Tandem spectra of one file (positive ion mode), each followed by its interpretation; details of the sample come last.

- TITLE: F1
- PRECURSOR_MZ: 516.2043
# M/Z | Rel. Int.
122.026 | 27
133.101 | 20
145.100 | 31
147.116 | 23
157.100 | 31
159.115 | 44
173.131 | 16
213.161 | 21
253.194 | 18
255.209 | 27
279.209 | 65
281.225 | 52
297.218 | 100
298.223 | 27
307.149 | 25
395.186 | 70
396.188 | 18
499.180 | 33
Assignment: Tentative composition C24H38NO7S2+. tR 221 s.
Chance of each structure for C24H37NO7S2 [M+H]+: 15% CC(=O)C1C(SCC(N)C(=O)O)CC2C3CC=C4CC(OS(=O)(=O)O)CCC4(C)C3CCC21C (in silico); 85% none of these
Peak assignments: 122.026 C3H8NO2S+; 133.101 C10H13+; 145.100 C11H13+; 147.116 C11H15+; 157.100 C12H13+; 159.115 C12H15+; 173.131 C13H17+; 253.194 C19H25+; 255.209 C19H27+; 279.209 C21H27+; 281.225 C21H29+; 297.218 C21H29O+; 307.149 C21H23S+; 395.186 C21H31O5S+ loss of C3H7NO2S; 499.180 C24H35O7S2+ loss of NH3

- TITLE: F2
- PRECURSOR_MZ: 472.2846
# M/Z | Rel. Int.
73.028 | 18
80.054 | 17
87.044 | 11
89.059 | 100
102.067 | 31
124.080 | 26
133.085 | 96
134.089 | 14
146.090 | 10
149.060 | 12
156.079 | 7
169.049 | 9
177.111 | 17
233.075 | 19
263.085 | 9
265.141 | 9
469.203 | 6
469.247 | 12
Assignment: Tentative composition C24H42NO8+. This scan alone may not settle the call. tR 231 s.
Peak assignments: 73.028 C3H5O2+; 87.044 C4H7O2+; 89.059 C4H9O2+; 133.085 C6H13O3+; 149.060 C9H9O2+; 156.079 C11H10N+; 169.049 C8H9O4+; 177.111 C8H17O4+; 265.141 C15H21O4+

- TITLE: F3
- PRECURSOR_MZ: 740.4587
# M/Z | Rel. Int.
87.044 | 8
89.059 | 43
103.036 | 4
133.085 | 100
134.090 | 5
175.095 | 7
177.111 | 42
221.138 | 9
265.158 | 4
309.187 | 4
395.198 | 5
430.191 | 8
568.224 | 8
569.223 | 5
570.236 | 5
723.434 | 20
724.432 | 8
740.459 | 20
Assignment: Tentatively HO-PEG16-OH, OCCOCCOCCOCCOCCOCCOCCOCCOCCOCCOCCOCCOCCOCCOCCOCCO (C32H66O17, [M+NH4]+). This scan alone may not settle the call. tR 216 s.
Chance of each structure for C32H66O17 [M+NH4]+: 55% HO-PEG16-OH, OCCOCCOCCOCCOCCOCCOCCOCCOCCOCCOCCOCCOCCOCCOCCOCCO; 45% none of these
Peak assignments: 87.044 C4H7O2+; 89.059 C4H9O2+; 133.085 C6H13O3+; 175.095 C8H15O4+; 177.111 C8H17O4+; 221.138 C10H21O5+; 265.158 C19H21O+; 395.198 C28H27O2+; 723.434 C32H67O17+ loss of NH3; 724.432 C31H66NO17+ loss of CH4; 740.459 C32H70NO17+ (precursor)

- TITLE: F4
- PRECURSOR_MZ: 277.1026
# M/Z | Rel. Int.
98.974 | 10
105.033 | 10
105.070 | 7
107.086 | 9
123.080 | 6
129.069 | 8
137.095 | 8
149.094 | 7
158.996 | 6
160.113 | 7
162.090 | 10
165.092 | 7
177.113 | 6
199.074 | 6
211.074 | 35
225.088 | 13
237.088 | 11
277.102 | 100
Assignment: Tentative composition C13H18NaO5+. This scan alone may not settle the call. tR 234 s.
Peak assignments: 105.070 C8H9+ loss of C5H9NaO5; 107.086 C8H11+ loss of C5H7NaO5; 129.069 C10H9+ loss of C3H9NaO5; 165.092 C10H13O2+ loss of C3H5NaO3; 277.102 C13H18NaO5+ (precursor)

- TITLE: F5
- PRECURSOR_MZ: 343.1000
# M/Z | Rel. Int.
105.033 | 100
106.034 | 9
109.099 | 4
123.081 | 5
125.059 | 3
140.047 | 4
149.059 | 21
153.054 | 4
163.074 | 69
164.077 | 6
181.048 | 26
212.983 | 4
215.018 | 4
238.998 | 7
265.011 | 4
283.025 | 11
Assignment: Tentative composition C15H19O9+. This scan alone may not settle the call. tR 224 s.
Chance of each structure for C15H20O10 [M+H-H2O]+: 39% COc1cc(C(=O)OCC2OC(O)C(O)C(O)C2O)cc(OC)c1O; 6% Benzoic acid + 1O, 2MeO, O-Hex, COc1cc(C(=O)OC2OC(CO)C(O)C(O)C2O)cc(OC)c1O; 55% none of these
Peak assignments: 105.033 C7H5O+; 123.081 C8H11O+; 149.059 C9H9O2+ loss of C6H10O7; 163.074 C10H11O2+ loss of C5H8O7; 181.048 C9H9O4+ loss of C6H10O5

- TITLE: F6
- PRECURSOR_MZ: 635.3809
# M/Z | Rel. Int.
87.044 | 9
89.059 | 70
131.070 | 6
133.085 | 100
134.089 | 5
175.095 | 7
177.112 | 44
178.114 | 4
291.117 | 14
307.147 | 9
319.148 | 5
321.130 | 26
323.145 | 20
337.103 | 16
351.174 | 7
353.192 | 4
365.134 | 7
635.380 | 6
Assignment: Likely HO-PEG14-OH, OCCOCCOCCOCCOCCOCCOCCOCCOCCOCCOCCOCCOCCOCCO (C28H58O15, [M+H]+). Class: Organooxygen compounds. tR 208 s.
Chance of each structure for C28H58O15 [M+H]+: 79% HO-PEG14-OH, OCCOCCOCCOCCOCCOCCOCCOCCOCCOCCOCCOCCOCCOCCO; 21% none of these
Peak assignments: 87.044 C4H7O2+; 89.059 C4H9O2+ (piece *CCOCCO); 131.070 C6H11O3+; 133.085 C6H13O3+ (piece *CCOCCOCCO); 175.095 C8H15O4+; 177.112 C8H17O4+ (piece *CCOCCOCCOCCO); 307.147 C24H19+; 635.380 C28H59O15+ (precursor)

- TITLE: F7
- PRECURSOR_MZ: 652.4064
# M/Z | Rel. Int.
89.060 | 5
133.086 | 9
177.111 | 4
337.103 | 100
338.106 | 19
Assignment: Tentative composition C28H62NO15+. tR 209 s.

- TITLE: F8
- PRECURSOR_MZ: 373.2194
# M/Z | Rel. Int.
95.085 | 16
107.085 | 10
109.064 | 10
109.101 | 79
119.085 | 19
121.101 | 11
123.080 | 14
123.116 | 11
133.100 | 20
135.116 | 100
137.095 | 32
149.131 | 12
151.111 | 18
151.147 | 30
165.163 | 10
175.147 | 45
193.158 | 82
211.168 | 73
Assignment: C19H33O7+; most likely C19H32O7 as [M+H]+. No structure assigned. tR 214 s.
Chance of each structure for C19H32O7 [M+H]+: 12% CC1=CC(=O)CC(C)(C)C1CCC(C)OC1OC(CO)C(O)C(O)C1O; 88% none of these
Peak assignments: 95.085 C7H11+; 107.085 C8H11+; 109.064 C7H9O+; 109.101 C8H13+; 119.085 C9H11+; 121.101 C9H13+; 123.080 C8H11O+; 123.116 C9H15+; 133.100 C10H13+; 135.116 C10H15+; 137.095 C9H13O+; 149.131 C11H17+; 151.111 C10H15O+; 151.147 C11H19+; 165.163 C12H21+; 175.147 C13H19+ loss of C6H14O7; 193.158 C13H21O+ loss of C6H12O6; 211.168 C13H23O2+ loss of C6H10O5

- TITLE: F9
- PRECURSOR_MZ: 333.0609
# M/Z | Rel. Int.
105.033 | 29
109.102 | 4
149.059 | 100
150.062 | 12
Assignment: Likely Sulfadimethoxine, COc1cc(NS(=O)(=O)c2ccc(N)cc2)nc(OC)n1 (C12H14N4O4S, [M+Na]+). Class: Benzene and substituted derivatives. This ion alone may not settle the call. tR 233 s.

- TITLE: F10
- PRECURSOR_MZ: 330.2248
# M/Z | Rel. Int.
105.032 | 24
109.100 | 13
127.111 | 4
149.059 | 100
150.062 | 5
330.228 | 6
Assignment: Tentative composition C17H32NO5+. This scan alone may not settle the call. tR 235 s.
Peak assignments: 105.032 C7H5O+; 109.100 C8H13+; 149.059 C9H9O2+ loss of C8H23NO3; 330.228 C17H32NO5+ (precursor)

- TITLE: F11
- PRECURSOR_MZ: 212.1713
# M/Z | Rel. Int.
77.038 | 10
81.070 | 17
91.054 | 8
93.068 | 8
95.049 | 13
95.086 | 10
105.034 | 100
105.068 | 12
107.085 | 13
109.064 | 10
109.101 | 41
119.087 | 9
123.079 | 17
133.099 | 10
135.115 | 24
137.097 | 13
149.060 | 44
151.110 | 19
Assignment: C13H23O2+; most likely C13H22O2 as [M+H]+. No structure assigned. The selected precursor is its M+1 isotope peak. tR 215 s.

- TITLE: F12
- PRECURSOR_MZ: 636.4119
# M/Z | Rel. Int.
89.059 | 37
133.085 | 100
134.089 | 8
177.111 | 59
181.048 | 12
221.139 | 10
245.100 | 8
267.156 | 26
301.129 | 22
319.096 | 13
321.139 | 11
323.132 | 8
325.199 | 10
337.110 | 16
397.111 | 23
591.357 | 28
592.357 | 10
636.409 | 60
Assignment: Tentative composition C28H62NO14+. This scan alone may not settle the call. tR 204 s.
Chance of each structure for C28H58O14 [M+NH4]+: 28% CCOCCOCCOCCOCCOCCOCCOCCOCCOCCOCCOCCOCCOCCO; 72% none of these
Peak assignments: 89.059 C4H9O2+; 133.085 C6H13O3+; 177.111 C8H17O4+; 181.048 C9H9O4+; 221.139 C10H21O5+; 245.100 C11H17O6+; 267.156 C15H23O4+; 301.129 C14H21O7+; 323.132 C13H23O9+; 325.199 C18H29O5+; 591.357 C26H55O14+ loss of C2H7N; 592.357 C25H54NO14+ loss of C3H8; 636.409 C28H62NO14+ (precursor)

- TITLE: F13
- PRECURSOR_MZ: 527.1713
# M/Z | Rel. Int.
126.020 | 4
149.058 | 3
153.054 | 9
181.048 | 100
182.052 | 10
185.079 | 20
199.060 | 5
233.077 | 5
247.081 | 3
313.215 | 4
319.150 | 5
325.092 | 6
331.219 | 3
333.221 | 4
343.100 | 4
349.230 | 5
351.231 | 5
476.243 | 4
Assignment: Tentatively COc1cc(C(=O)OCC2OC(Oc3cc(OC)c(OC)c(OC)c3)C(O)C(O)C2O)cc(OC)c1O or a related isomer (C24H30O13, [M+H]+). Class: Tannins. tR 225 s.
Chance of each structure for C24H30O13 [M+H]+: 12% COc1cc(C(=O)OCC2OC(Oc3cc(OC)c(OC)c(OC)c3)C(O)C(O)C2O)cc(OC)c1O; 4% COc1cc(OC)c(OC2OC(COC(=O)c3cc(OC)c(O)c(OC)c3)C(O)C(O)C2O)c(OC)c1 (in silico); 84% none of these
Peak assignments: 153.054 C8H9O3+; 181.048 C9H9O4+; 185.079 C9H13O4+; 199.060 C9H11O5+; 319.150 C18H23O5+; 325.092 C15H17O8+; 343.100 C15H19O9+ loss of C9H12O4

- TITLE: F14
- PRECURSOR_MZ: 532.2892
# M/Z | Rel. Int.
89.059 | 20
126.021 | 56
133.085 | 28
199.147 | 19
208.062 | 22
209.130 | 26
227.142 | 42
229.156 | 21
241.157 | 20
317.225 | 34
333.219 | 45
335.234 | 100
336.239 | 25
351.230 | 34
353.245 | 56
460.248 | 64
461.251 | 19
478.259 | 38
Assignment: C26H46NO8S+; most likely C26H45NO8S as [M+H]+. No structure assigned. Class: Steroids and steroid derivatives. tR 236 s.
Chance of each structure for C26H45NO8S [M+H]+: 5% CC(CCC(=O)NCCS(=O)(=O)O)C1CCC2C3C(O)CC4C(O)C(O)CCC4(C)C3CC(O)C12C; 4% CC(CCC(=O)NCCS(=O)(=O)O)C1CCC2C3C(O)C(O)C4CC(O)CCC4(C)C3CC(O)C12C (in silico); 4% CC(CCC(=O)NCCS(=O)(=O)O)C1CCC2(O)C3C(O)CC4CC(O)CC(O)C4(C)C3CCC12C; 87% none of these
Peak assignments: 89.059 C4H9O2+; 126.021 C2H8NO3S+; 133.085 C6H13O3+; 199.147 C15H19+; 209.130 C16H17+; 227.142 C16H19O+; 229.156 C16H21O+; 241.157 C17H21O+; 317.225 C24H29+; 333.219 C24H29O+ loss of C2H17NO7S; 335.234 C24H31O+ loss of C2H15NO7S; 351.230 C24H31O2+ loss of C2H15NO6S; 353.245 C24H33O2+ loss of C2H13NO6S; 460.248 C26H38NO4S+ loss of H8O4; 478.259 C26H40NO5S+ loss of 3 H2O

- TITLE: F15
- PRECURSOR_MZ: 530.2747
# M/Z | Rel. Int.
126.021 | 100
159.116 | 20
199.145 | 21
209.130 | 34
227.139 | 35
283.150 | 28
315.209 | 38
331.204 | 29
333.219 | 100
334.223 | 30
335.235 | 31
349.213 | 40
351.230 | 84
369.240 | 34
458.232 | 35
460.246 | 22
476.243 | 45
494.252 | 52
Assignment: C26H44NO8S+; most likely C26H43NO8S as [M+H]+. No structure assigned. Class: Steroids and steroid derivatives. tR 218 s.
Peak assignments: 126.021 C2H8NO3S+; 159.116 C12H15+; 209.130 C16H17+; 315.209 C24H27+; 331.204 C24H27O+ loss of C2H17NO7S; 333.219 C24H29O+ loss of C2H15NO7S; 335.235 C24H31O+ loss of C2H13NO7S; 349.213 C24H29O2+ loss of C2H15NO6S; 351.230 C24H31O2+ loss of C2H13NO6S; 369.240 C24H33O3+ loss of C2H11NO5S; 458.232 C26H36NO4S+ loss of H8O4; 476.243 C26H38NO5S+ loss of 3 H2O; 494.252 C26H40NO6S+ loss of 2 H2O

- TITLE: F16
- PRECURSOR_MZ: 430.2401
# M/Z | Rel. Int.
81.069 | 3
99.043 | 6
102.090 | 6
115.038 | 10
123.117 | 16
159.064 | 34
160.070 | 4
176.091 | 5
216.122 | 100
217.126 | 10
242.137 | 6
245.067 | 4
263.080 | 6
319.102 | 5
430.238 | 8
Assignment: Likely COC(=O)CCC(=O)OCCN1C(C)(C)CC(OC(=O)CCC(=O)OC)CC1(C)C (C21H35NO8, [M+H]+). tR 206 s.
Chance of each structure for C21H35NO8 [M+H]+: 76% COC(=O)CCC(=O)OCCN1C(C)(C)CC(OC(=O)CCC(=O)OC)CC1(C)C; 24% none of these
Peak assignments: 99.043 C5H7O2+; 102.090 C5H12NO+; 115.038 C5H7O3+ (piece *C(=O)CCC(=O)OC); 123.117 C9H15+; 159.064 C7H11O4+ (piece *CCOC(=O)CCC(=O)OC); 176.091 C7H14NO4+; 216.122 C10H18NO4+; 242.137 C12H20NO4+ loss of C9H16O4; 245.067 C10H13O7+ loss of C11H23NO; 430.238 C21H36NO8+ (precursor)

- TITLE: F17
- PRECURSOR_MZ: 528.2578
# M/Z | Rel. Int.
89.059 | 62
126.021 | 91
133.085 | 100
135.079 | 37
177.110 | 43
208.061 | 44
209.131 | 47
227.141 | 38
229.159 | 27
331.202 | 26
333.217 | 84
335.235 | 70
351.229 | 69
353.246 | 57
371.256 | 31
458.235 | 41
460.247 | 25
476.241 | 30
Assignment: Ion formula C26H42NO8S+; adduct and structure open. Class: Steroids and steroid derivatives. This scan alone may not settle the call. tR 236 s.
Peak assignments: 89.059 C4H9O2+; 126.021 C2H8NO3S+; 133.085 C6H13O3+; 135.079 C9H11O+; 177.110 C8H17O4+; 209.131 C16H17+; 227.141 C16H19O+; 331.202 C24H27O+ loss of C2H15NO7S; 333.217 C24H29O+ loss of C2H13NO7S; 335.235 C24H31O+ loss of C2H11NO7S; 351.229 C24H31O2+ loss of C2H11NO6S; 371.256 C24H35O3+ loss of C2H7NO5S

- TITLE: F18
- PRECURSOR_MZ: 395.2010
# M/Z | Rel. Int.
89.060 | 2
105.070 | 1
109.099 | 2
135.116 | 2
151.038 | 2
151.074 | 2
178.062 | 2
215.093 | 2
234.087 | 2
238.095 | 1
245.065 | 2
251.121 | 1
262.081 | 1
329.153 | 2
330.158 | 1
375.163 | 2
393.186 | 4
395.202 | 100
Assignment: Ion formula C19H32NaO7+; adduct and structure open. Class: Fatty Acyls. This ion alone may not settle the call. tR 215 s.
Peak assignments: 89.060 C4H9O2+; 105.070 C8H9+; 135.116 C10H15+; 215.093 C10H15O5+ loss of C9H17NaO2; 329.153 C14H26NaO7+ loss of C5H6; 395.202 C19H32NaO7+ (precursor)

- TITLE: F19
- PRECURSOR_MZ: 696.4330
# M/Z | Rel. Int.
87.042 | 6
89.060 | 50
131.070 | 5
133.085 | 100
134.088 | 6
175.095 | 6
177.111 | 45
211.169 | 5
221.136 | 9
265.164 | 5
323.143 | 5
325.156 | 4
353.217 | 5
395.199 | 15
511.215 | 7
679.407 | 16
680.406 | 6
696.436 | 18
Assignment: Tentatively HO-PEG15-OH, OCCOCCOCCOCCOCCOCCOCCOCCOCCOCCOCCOCCOCCOCCOCCO (C30H62O16, [M+NH4]+). This scan alone may not settle the call. tR 213 s.
Chance of each structure for C30H62O16 [M+NH4]+: 60% HO-PEG15-OH, OCCOCCOCCOCCOCCOCCOCCOCCOCCOCCOCCOCCOCCOCCOCCO; 40% none of these
Peak assignments: 87.042 C4H7O2+; 89.060 C4H9O2+; 131.070 C6H11O3+; 133.085 C6H13O3+; 175.095 C8H15O4+; 177.111 C8H17O4+; 211.169 C13H23O2+; 221.136 C10H21O5+; 265.164 C12H25O6+; 323.143 C24H19O+; 325.156 C24H21O+; 353.217 C16H33O8+; 679.407 C30H63O16+ loss of NH3; 680.406 C29H62NO16+ loss of CH4; 696.436 C30H66NO16+ (precursor)

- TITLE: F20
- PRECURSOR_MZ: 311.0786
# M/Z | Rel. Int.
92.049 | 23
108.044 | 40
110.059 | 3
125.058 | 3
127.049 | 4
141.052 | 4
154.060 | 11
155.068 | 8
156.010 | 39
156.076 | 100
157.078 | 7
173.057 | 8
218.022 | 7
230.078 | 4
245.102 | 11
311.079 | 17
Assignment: Likely Sulfadimethoxine, COc1cc(NS(=O)(=O)c2ccc(N)cc2)nc(OC)n1 (C12H14N4O4S, [M+H]+). Class: Benzene and substituted derivatives. tR 232 s.
Chance of each structure for C12H14N4O4S [M+H]+: 79% Sulfadimethoxine, COc1cc(NS(=O)(=O)c2ccc(N)cc2)nc(OC)n1; 9% sulphamoprine, COc1cc(OC)nc(NS(=O)(=O)c2ccc(N)cc2)n1; 5% Sulfadoxine, COc1ncnc(NS(=O)(=O)c2ccc(N)cc2)c1OC; 7% none of these
Peak assignments: 92.049 C6H6N+ (piece *c1ccc(N)cc1); 108.044 C6H6NO+; 154.060 C6H8N3O2+ (piece *Nc1cc(OC)nc(OC)n1); 156.010 C6H6NO2S+ (piece *S(=O)(=O)c1ccc(N)cc1); 156.076 C6H10N3O2+ (piece *Nc1cc(OC)nc(OC)n1); 173.057 C6H9N2O4+ loss of C6H6N2S; 245.102 C12H13N4O2+ loss of H2O2S; 311.079 C12H15N4O4S+ (precursor)

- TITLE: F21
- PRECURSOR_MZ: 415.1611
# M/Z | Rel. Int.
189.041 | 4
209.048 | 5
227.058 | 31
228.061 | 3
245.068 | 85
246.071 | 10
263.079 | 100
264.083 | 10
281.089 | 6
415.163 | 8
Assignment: Tentative composition C19H27O10+. May be an in-source fragment. Some main peaks are unassigned, so the spectrum may be mixed. tR 212 s.

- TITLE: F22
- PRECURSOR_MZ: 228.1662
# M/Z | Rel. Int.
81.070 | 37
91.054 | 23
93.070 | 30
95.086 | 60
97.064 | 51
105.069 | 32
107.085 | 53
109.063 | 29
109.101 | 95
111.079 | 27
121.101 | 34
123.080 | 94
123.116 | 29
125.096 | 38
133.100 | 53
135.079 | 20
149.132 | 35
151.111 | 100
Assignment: C13H23O3+; most likely C13H22O3 as [M+H]+. No structure assigned. The selected precursor is its M+1 isotope peak. tR 205 s.

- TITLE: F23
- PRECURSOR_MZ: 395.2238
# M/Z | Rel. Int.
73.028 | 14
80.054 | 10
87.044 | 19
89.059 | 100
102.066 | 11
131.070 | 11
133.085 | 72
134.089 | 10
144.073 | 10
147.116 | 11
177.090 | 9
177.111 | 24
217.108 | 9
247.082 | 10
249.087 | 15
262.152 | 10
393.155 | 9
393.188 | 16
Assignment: Probably not a sample metabolite as such: magnesium adduct ion, MgC18H33N3O5+. tR 219 s.

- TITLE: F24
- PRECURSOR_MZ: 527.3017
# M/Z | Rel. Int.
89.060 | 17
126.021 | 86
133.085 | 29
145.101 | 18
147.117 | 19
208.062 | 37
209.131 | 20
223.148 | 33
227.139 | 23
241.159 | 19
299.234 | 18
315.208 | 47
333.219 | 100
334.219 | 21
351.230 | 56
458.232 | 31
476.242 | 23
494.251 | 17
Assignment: Tentative composition C24H47O12+. This scan alone may not settle the call. tR 238 s.

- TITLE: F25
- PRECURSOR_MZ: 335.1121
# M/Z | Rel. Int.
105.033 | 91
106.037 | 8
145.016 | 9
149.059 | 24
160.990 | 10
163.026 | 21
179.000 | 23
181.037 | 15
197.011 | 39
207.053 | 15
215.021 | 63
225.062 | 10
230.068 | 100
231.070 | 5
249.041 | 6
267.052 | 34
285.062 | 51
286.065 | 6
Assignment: Likely metal adduct ion. tR 223 s.

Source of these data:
Sample origin: Homo sapiens
Acquired on: maXis
Preparation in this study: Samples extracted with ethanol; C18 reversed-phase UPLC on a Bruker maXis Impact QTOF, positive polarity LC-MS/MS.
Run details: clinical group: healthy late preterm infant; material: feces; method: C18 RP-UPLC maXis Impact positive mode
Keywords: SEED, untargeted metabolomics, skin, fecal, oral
